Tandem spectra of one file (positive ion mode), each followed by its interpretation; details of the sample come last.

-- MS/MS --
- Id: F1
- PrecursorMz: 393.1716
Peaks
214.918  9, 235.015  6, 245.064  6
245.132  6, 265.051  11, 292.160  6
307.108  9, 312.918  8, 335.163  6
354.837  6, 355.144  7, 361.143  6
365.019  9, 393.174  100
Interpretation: Neutral losses: CH4O to 361.143. No formula scored well. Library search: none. RT = 113 s

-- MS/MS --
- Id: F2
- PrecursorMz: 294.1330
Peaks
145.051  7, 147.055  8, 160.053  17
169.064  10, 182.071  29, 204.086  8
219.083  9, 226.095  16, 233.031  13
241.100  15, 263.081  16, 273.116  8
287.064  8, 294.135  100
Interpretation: Candidate ion formulas, none certain: C15H20NO5+ (score 0.51, explains 56%). If C15H20NO5+: main product ions: 204.086 C8H14NO5+, 169.064 C12H9O+, 145.051 C6H9O4+. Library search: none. RT = 146 s

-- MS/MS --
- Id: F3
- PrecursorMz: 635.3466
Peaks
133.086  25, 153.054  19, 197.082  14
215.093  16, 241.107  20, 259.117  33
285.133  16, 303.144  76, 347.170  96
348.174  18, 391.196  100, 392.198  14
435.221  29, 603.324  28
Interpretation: Neutral losses: CH4O to 603.324. No formula scored well. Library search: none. RT = 161 s

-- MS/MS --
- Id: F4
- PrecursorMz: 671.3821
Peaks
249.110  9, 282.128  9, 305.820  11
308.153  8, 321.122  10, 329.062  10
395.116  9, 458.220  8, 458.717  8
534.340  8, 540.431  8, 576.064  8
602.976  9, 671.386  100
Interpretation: Best ion formula, uncertain: C29H60NaO15+. Another ion of the same compound would help confirm this. RT = 198 s

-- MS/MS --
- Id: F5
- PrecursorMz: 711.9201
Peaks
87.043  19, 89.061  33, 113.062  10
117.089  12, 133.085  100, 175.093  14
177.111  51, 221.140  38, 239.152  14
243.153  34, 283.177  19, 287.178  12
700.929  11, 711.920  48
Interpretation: Fragments with one fitting formula: 89.061 C4H9O2+, 87.043 C4H7O2+. Commonly read as 89.061 (polyethylene glycol unit), though other structures fit. No formula scored well. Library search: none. RT = 226 s

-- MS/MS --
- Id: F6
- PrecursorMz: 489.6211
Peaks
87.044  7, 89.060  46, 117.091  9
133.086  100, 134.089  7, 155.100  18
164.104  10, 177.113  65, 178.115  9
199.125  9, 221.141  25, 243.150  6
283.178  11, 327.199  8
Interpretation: Fragments with one fitting formula: 89.060 C4H9O2+, 87.044 C4H7O2+. Commonly read as 89.060 (polyethylene glycol unit), though other structures fit. No formula scored well. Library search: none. RT = 227 s

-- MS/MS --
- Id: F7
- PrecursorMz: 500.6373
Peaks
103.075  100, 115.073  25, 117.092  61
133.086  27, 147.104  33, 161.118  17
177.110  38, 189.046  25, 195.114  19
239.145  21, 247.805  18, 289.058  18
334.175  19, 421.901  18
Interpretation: No formula scored well. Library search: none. RT = 287 s

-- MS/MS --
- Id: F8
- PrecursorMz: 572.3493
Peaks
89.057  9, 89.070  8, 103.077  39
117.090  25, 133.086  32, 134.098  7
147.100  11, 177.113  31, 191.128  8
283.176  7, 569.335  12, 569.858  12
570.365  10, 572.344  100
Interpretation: Fragments with one fitting formula: 89.070 C3H9N2O+. No formula scored well. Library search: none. RT = 296 s

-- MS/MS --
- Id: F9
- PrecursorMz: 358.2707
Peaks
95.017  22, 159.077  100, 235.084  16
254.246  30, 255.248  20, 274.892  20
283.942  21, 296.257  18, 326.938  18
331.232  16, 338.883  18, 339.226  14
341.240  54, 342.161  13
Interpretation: Best ion formula, uncertain: C18H36N3O4+. This scan alone may not settle the call. Some main peaks are unassigned, so the spectrum may be mixed. RT = 297 s

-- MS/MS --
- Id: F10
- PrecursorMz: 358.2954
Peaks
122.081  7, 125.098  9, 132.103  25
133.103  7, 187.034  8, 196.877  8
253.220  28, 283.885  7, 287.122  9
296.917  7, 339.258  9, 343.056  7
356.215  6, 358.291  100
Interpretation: Fragments with one fitting formula: 122.081 C4H12NO3+. No formula scored well. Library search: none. RT = 308 s

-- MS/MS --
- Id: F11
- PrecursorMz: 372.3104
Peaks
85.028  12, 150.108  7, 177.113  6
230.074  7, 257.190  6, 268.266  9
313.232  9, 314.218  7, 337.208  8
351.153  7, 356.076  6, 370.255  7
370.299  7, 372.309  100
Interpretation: Best ion formula, uncertain: C21H42NO4+. RT = 337 s

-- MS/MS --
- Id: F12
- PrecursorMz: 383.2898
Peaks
83.049  46 [C5H7O+], 129.064  68 [C5H9N2O2+], 130.048  99 [C5H8NO3+]
147.080  56 [C10H11O+], 211.208  36 [C14H27O+], 237.221  100 [C16H29O+]
238.220  39, 243.087  43, 276.885  45
337.292  36, 364.307  37, 373.224  46
375.655  39, 383.289  82 [C21H39N2O4+ (precursor)]
Interpretation: Best ion formula, uncertain: C21H39N2O4+. RT = 354 s

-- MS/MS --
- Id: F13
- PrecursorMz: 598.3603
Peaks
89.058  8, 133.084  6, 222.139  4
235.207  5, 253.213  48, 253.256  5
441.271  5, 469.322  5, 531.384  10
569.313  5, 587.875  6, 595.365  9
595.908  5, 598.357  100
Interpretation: Neutral losses: C5H7NO3 to 469.322. Fragments with one fitting formula: 89.058 C4H9O2+. Commonly read as 89.058 (polyethylene glycol unit), though other structures fit. No formula scored well. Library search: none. RT = 384 s

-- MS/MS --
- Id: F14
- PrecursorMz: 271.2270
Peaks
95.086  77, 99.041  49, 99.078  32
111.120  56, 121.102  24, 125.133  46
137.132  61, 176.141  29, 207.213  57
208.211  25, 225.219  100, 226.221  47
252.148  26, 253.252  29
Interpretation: Best ion formula, uncertain: C16H31O3+. RT = 390 s

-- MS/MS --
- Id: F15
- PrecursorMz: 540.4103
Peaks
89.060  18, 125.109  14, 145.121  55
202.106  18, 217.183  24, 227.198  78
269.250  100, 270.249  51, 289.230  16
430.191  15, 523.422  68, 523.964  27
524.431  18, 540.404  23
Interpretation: Fragments with one fitting formula: 125.109 C7H13N2+, 89.060 C4H9O2+. Commonly read as 89.060 (polyethylene glycol unit), though other structures fit. No formula scored well. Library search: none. RT = 411 s

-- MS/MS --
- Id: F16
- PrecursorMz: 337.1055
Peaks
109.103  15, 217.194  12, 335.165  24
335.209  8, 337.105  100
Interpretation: Best ion formula, uncertain: C18H18NaO5+. RT = 496 s

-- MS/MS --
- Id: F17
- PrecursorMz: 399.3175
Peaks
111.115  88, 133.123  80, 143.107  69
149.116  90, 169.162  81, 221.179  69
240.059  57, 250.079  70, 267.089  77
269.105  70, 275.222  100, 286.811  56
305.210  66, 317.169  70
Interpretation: Fragments with one fitting formula: 149.116 C7H17O3+, 133.123 C7H17O2+. No formula scored well. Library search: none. RT = 516 s

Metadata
Source: Homo sapiens
Acquired on: maXis
Preparation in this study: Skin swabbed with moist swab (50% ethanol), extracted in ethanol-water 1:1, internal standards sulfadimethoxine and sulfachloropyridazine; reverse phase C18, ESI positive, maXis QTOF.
Run details: material: facial skin swab; extract: ethanol-water 1:1; clinical group: healthy; method: C18 reverse phase, ESI positive, maXis
Data set: Shiseido skin samples
MassIVE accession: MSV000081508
